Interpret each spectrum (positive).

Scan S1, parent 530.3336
324.2173 100 C18H30NO4+
342.2278 74 C18H32NO5+ loss of C9H16O4
116.1074 33 C6H14NO+
226.1439 28 C12H20NO3+
282.2067 28 C16H28NO3+
184.1335 24 C10H18NO2+
182.1543 12 C11H20NO+
227.1282 8 C12H19O4+
191.1069 6 C12H15O2+
163.1118 6 C11H15O+
208.1331 6 C12H18NO2+
264.1952 6
173.0965 5 C12H13O+
149.0962 5 C10H13O+
121.1014 5 C9H13+
244.1547 4 C12H22NO4+
Assignment: Ion formula probably C27H48NO9+. Confidence 0.56. RT 469 s.

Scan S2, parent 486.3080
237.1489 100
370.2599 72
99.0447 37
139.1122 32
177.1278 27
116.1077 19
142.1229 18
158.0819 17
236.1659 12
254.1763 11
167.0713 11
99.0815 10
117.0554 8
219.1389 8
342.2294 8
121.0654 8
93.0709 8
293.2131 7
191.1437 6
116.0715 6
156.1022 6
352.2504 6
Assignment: Formula candidates: C25H44NO8+ (100% of fragment height). Fragments with one fitting formula: 158.0819 C7H12NO3+, 121.0654 C8H9O+, 117.0554 C5H9O3+, 116.1077 C6H14NO+, 116.0715 C5H10NO2+, 99.0815 C6H11O+, 99.0447 C5H7O2+, 93.0709 C7H9+. RT 470 s.

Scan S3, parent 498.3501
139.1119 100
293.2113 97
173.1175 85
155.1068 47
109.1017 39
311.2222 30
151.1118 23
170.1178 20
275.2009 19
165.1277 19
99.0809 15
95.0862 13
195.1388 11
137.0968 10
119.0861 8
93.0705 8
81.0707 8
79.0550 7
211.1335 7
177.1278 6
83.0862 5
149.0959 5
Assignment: Fragments with one fitting formula: 137.0968 C9H13O+, 119.0861 C9H11+, 109.1017 C8H13+, 99.0809 C6H11O+, 95.0862 C7H11+, 93.0705 C7H9+, 83.0862 C6H11+, 81.0707 C6H9+, 79.0550 C6H7+. RT 470 s.

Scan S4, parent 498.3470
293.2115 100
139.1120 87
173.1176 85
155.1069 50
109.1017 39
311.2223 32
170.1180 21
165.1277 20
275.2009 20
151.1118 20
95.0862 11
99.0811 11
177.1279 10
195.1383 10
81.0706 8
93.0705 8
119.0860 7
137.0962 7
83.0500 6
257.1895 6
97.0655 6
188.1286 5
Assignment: Fragments with one fitting formula: 119.0860 C9H11+, 109.1017 C8H13+, 99.0811 C6H11O+, 97.0655 C6H9O+, 95.0862 C7H11+, 93.0705 C7H9+, 83.0500 C5H7O+, 81.0706 C6H9+. RT 470 s.

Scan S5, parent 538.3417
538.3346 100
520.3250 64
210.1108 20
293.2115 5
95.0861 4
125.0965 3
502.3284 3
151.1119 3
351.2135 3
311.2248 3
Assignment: Fragments with one fitting formula: 125.0965 C8H13O+, 95.0861 C7H11+. RT 470 s.

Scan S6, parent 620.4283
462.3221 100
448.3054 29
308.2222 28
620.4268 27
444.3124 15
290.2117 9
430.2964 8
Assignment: Formula candidates: C32H63NO8P+ (89% of fragment height). If right, neutral C32H62NO8P, [M+H]+. Assuming C32H63NO8P+: assigned ions: 444.3124 C20H47NO7P+, 430.2964 C19H45NO7P+, 308.2222 C18H30NO3+, 290.2117 C18H28NO2+. RT 473 s.

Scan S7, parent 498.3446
293.2115 100 C18H29O3+
139.1120 91 C9H15O+
173.1176 69 C9H17O3+
155.1070 50 C9H15O2+
311.2214 37 C18H31O4+ loss of C9H17NO3
109.1016 34 C8H13+
275.2010 25 C18H27O2+
165.1277 19 C11H17O+
99.0809 19 C6H11O+
170.1180 18 C9H16NO2+
151.1118 18 C10H15O+
95.0863 15 C7H11+
93.0704 11 C7H9+
195.1382 11 C12H19O2+
119.0863 10 C9H11+
137.0963 9 C9H13O+
177.1280 9 C12H17O+
107.0860 8 C8H11+
81.0708 8 C6H9+
83.0498 6 C5H7O+
193.1220 6
97.0653 6 C6H9O+
Assignment: Ion formula probably C27H48NO7+. Confidence 0.89. RT 474 s.

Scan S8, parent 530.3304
324.2175 100 C18H30NO4+
358.2224 94 C18H32NO6+ loss of C9H16O3
340.2121 89 C18H30NO5+ loss of C9H18O4
342.2274 83 C18H32NO5+ loss of C9H16O4
95.0861 55 C7H11+
169.0862 51 C9H13O3+
172.1336 39 C9H18NO2+
141.0911 31 C8H13O2+
159.1021 30 C8H15O3+
282.2067 26 C16H28NO3+
137.0964 23 C9H13O+
112.1126 23 C7H14N+
116.1076 23 C6H14NO+
109.1016 20 C8H13+
184.1344 19 C10H18NO2+
154.1228 19 C9H16NO+
226.1443 18 C12H20NO3+
237.1490 14 C14H21O3+
293.2115 13 C18H29O3+
494.3127 11 C27H44NO7+ loss of 2 H2O
151.0759 11 C9H11O2+
280.1920 11 C16H26NO3+
Assignment: Ion formula probably C27H48NO9+. This scan alone may not settle the call. Confidence 0.53. RT 475 s.

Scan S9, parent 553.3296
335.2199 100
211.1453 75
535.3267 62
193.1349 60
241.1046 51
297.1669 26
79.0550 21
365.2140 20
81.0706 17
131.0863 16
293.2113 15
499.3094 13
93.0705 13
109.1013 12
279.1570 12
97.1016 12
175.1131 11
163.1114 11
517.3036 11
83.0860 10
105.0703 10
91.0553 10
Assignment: Fragments with one fitting formula: 131.0863 C10H11+, 109.1013 C8H13+, 105.0703 C8H9+, 97.1016 C7H13+, 93.0705 C7H9+, 91.0553 C7H7+, 83.0860 C6H11+, 81.0706 C6H9+, 79.0550 C6H7+. RT 476 s.

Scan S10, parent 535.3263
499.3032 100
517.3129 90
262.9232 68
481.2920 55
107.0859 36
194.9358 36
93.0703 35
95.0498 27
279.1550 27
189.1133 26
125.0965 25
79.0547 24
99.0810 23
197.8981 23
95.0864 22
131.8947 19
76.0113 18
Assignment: Fragments with one fitting formula: 125.0965 C8H13O+, 107.0859 C8H11+, 99.0810 C6H11O+, 95.0864 C7H11+, 95.0498 C6H7O+, 93.0703 C7H9+, 79.0547 C6H7+. RT 477 s.

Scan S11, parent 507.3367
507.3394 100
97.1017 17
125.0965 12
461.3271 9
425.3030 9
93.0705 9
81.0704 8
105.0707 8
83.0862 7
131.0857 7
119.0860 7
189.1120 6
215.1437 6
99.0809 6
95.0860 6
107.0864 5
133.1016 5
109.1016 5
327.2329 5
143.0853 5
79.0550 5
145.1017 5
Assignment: Fragments with one fitting formula: 145.1017 C11H13+, 143.0853 C11H11+, 133.1016 C10H13+, 131.0857 C10H11+, 119.0860 C9H11+, 109.1016 C8H13+, 107.0864 C8H11+, 105.0707 C8H9+, 99.0809 C6H11O+, 97.1017 C7H13+, 95.0860 C7H11+, 93.0705 C7H9+, 83.0862 C6H11+, 81.0704 C6H9+, 79.0550 C6H7+. RT 477 s.

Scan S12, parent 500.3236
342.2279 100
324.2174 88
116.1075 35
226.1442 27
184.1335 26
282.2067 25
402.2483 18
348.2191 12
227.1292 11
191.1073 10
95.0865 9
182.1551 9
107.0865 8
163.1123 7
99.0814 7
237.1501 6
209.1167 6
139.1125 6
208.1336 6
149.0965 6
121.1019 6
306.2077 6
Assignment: Formula candidates: C26H46NO8+ (93% of fragment height). Fragments with one fitting formula: 139.1125 C9H15O+, 121.1019 C9H13+, 116.1075 C6H14NO+, 107.0865 C8H11+, 99.0814 C6H11O+, 95.0865 C7H11+. RT 479 s.

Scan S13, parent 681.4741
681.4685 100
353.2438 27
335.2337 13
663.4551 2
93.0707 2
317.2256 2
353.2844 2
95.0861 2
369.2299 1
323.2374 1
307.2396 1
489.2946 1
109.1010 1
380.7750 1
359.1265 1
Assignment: Fragments with one fitting formula: 95.0861 C7H11+, 93.0707 C7H9+. RT 481 s.

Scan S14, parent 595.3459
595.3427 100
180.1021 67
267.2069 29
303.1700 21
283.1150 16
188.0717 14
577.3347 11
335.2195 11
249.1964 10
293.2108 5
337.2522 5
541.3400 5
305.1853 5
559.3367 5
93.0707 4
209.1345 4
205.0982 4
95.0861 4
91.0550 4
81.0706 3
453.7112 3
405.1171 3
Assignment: Fragments with one fitting formula: 95.0861 C7H11+, 93.0707 C7H9+, 91.0550 C7H7+. RT 481 s.

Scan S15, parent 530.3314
396.2386 100 C21H34NO6+ loss of C6H14O3
324.2173 56 C18H30NO4+
414.2486 50 C21H36NO7+ loss of C6H12O2
170.1179 39 C9H16NO2+
342.2277 38 C18H32NO5+ loss of C9H16O4
184.1335 26 C10H18NO2+
282.2070 23 C16H28NO3+
378.2266 21
226.1446 20 C12H20NO3+
172.1336 16 C9H18NO2+
95.0863 16 C7H11+
354.2276 16 C19H32NO5+ loss of C8H16O4
125.0966 13 C8H13O+
227.1280 13 C12H19O4+
336.2184 12 C19H30NO4+ loss of C8H18O5
107.0860 10 C8H11+
264.1960 10 C16H26NO2+
109.1020 10 C8H13+
97.1021 10 C7H13+
93.0708 9 C7H9+
182.1548 8 C11H20NO+
112.1128 8 C7H14N+
Assignment: Ion formula probably C27H48NO9+. Confidence 0.69. RT 482 s.

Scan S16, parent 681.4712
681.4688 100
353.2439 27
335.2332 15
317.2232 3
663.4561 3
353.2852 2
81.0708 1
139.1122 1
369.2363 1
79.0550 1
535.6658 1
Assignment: Formula candidates: C37H65N2O9+ (77% of fragment height). RT 482 s.

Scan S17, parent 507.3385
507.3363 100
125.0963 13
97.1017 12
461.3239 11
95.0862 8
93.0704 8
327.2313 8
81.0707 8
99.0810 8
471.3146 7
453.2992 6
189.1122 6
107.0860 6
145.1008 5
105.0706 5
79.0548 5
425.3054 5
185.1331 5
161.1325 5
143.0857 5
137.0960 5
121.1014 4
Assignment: Fragments with one fitting formula: 161.1325 C12H17+, 143.0857 C11H11+, 121.1014 C9H13+, 107.0860 C8H11+, 105.0706 C8H9+, 99.0810 C6H11O+, 97.1017 C7H13+, 95.0862 C7H11+, 93.0704 C7H9+, 81.0707 C6H9+, 79.0548 C6H7+. RT 482 s.

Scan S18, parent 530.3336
396.2382 100 C21H34NO6+ loss of C6H14O3
414.2485 49 C21H36NO7+ loss of C6H12O2
324.2163 47
342.2282 35 C18H32NO5+ loss of C9H16O4
170.1178 34 C9H16NO2+
226.1445 25 C12H20NO3+
378.2264 24
184.1340 23 C10H18NO2+
172.1335 18 C9H18NO2+
282.2059 17
336.2176 17 C19H30NO4+ loss of C8H18O5
125.0965 16 C8H13O+
95.0862 15 C7H11+
107.0860 14 C8H11+
109.1017 14 C8H13+
354.2262 11
227.1286 11 C12H19O4+
154.1226 11 C9H16NO+
149.0967 11 C10H13O+
81.0705 11 C6H9+
182.1542 11 C11H20NO+
97.1019 10 C7H13+
Assignment: Ion formula probably C27H48NO9+. Confidence 0.69. RT 483 s.

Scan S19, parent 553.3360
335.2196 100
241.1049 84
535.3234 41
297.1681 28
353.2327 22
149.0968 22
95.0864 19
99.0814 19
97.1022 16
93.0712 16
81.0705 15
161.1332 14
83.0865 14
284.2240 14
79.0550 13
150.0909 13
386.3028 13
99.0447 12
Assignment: Fragments with one fitting formula: 161.1332 C12H17+, 149.0968 C10H13O+, 99.0814 C6H11O+, 99.0447 C5H7O2+, 97.1022 C7H13+, 95.0864 C7H11+, 83.0865 C6H11+, 81.0705 C6H9+, 79.0550 C6H7+. RT 483 s.

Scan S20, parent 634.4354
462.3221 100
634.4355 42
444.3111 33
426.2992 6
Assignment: Formula candidates: C33H64NO8S+ (89% of fragment height). RT 484 s.

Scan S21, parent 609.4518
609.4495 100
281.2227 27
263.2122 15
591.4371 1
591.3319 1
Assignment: Formula candidates: C31H65N2O7S+ (81% of fragment height). Assuming C31H65N2O7S+: fragment formulas: 281.2227 C16H29N2O2+, 263.2122 C16H27N2O+. RT 486 s.

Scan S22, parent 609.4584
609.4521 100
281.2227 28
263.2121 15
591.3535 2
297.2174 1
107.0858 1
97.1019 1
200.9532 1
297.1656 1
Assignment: Formula candidates: C33H61N4O6+ (74% of fragment height). Fragments with one fitting formula: 107.0858 C8H11+, 97.1019 C7H13+. RT 488 s.

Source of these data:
Sample origin: Mus musculus
Acquired on: Q Exactive
Preparation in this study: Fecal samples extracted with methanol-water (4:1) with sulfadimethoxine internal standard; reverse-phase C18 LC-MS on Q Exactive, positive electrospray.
Run details: method: C18 reverse phase, positive ESI, Q Exactive; extract: methanol-water (4:1); material: feces; health: healthy
Title: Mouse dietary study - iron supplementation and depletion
Tags: Dietary study, iron, metals
